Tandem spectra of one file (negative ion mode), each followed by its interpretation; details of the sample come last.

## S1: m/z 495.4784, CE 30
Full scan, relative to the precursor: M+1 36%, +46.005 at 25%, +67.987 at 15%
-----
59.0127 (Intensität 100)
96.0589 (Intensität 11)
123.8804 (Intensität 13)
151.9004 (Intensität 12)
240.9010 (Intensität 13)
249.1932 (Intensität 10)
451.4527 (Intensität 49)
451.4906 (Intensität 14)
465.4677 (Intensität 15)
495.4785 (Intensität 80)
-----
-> Best ion formula, uncertain: C32H63O3-. A better scan would help confirm this. Retention time: 668 s.

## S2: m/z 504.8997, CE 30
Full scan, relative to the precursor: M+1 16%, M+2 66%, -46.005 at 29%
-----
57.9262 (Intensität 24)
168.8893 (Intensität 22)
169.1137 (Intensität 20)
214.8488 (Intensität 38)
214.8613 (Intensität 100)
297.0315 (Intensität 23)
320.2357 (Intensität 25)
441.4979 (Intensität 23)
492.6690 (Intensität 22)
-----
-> Reads as inorganic or metal-containing ion. Confidence 0.65. Retention time: 669 s.

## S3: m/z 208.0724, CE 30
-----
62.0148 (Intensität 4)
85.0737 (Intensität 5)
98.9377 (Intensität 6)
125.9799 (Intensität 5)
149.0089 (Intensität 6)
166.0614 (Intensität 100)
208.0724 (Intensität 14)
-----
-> Precursor loses C2H2O to 166.0614. Formula candidates: C9H10N3O3-, score 0.09. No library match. Retention time: 669 s.

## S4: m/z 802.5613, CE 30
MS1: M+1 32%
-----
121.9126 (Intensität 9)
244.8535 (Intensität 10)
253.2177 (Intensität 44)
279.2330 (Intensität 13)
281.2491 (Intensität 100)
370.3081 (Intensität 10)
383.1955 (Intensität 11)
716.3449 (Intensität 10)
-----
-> Best ion formula, uncertain: C43H81NO10P-. Confidence 0.71. Retention time: 670 s.
Peak formulas, by exact mass: 253.2177: C16H29O2-; 279.2330: C18H31O2-; 281.2491: C18H33O2-

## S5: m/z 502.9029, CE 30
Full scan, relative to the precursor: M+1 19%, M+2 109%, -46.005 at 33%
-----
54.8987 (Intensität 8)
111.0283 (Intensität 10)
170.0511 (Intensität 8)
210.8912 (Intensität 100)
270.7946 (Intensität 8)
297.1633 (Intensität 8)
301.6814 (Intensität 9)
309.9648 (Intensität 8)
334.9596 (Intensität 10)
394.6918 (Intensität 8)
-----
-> Reads as inorganic or metal-containing ion. Confidence 0.65. Retention time: 670 s.

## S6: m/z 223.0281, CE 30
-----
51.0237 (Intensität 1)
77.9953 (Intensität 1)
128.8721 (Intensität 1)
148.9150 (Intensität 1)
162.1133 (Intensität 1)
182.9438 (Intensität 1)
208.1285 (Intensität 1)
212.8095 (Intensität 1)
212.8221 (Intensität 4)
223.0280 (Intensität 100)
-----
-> Reads as inorganic or metal-containing ion. Confidence 0.65. Retention time: 671 s.

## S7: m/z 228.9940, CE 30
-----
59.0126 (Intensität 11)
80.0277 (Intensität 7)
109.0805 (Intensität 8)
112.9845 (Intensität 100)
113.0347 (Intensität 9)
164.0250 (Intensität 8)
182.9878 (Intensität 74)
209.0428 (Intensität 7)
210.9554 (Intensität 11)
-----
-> Best ion formula, uncertain: C4H3F6O4-. A better scan would help confirm this. Confidence 0.88. Retention time: 671 s.
Peak formulas, by exact mass: 112.9845: C2F3O2-; 182.9878: C3HF6O2-

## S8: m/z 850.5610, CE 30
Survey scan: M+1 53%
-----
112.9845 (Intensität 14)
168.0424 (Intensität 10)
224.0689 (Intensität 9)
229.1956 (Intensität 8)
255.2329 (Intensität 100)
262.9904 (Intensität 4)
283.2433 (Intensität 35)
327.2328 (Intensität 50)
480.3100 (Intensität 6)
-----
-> Probably PC 38:6, C46H80NO8P, as [M+HCOO]-. Confidence 0.89. Retention time: 672 s.
Peak formulas, by exact mass: 168.0424: C4H11NO4P-; 224.0689: C7H15NO5P-; 229.1956: C17H25-; 255.2329: C16H31O2-; 283.2433: C21H31-; 327.2328: C22H31O2-

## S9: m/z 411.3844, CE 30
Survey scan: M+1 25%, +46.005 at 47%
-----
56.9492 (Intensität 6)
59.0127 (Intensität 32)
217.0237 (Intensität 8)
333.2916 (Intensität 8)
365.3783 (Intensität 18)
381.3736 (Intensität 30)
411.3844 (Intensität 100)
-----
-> Composition C26H51O3-; not identified further. Retention time: 672 s.

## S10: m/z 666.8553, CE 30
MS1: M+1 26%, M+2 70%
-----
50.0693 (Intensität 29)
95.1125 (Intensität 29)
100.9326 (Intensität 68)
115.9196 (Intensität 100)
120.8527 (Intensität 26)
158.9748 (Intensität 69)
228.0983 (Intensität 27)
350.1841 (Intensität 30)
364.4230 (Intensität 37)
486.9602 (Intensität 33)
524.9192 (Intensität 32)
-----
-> Reads as inorganic or metal-containing ion. Confidence 0.65. Retention time: 673 s.

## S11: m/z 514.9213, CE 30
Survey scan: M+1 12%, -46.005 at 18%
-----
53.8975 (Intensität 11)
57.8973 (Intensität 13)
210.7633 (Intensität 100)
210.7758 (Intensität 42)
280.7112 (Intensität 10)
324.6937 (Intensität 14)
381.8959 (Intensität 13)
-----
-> Reads as inorganic or metal-containing ion. Confidence 0.65. Retention time: 673 s.

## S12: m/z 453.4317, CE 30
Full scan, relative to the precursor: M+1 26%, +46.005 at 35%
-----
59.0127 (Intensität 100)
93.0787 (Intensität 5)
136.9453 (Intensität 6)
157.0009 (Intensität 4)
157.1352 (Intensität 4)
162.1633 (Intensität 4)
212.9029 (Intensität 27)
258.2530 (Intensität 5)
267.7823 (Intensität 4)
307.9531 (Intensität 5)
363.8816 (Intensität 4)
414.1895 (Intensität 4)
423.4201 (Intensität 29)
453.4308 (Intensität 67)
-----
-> Composition C29H57O3-; not identified further. A better scan would help confirm this. Retention time: 674 s.

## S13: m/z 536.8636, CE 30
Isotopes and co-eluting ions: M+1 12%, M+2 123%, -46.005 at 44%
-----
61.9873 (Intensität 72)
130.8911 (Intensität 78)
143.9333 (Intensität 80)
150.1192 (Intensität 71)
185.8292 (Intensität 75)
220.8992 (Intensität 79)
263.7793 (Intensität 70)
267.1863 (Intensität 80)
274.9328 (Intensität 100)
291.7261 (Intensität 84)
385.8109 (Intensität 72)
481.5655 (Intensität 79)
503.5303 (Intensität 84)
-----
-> Reads as inorganic or metal-containing ion. Confidence 0.65. Retention time: 675 s.

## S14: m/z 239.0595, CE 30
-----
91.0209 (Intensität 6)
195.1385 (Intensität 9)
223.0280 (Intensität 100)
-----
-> Formula candidates: C11H12ClN2O2-, score 0.39; C8H15O6S-, score 0.21. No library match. Retention time: 675 s.

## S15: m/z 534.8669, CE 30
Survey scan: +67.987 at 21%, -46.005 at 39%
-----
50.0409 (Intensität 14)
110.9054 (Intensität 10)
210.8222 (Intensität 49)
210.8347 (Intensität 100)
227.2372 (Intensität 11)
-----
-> Reads as inorganic or metal-containing ion. Confidence 0.65. Retention time: 675 s.

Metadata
Mass spectrometer: Thermo Q Exactive HF-X Orbitrap
Method: reversed phase C30, polarity switching
Run type: pooled QC
This injection: sample source: Plasma VLDL Fraction; sec fraction: QC Pool; material: Blood (plasma)
Project: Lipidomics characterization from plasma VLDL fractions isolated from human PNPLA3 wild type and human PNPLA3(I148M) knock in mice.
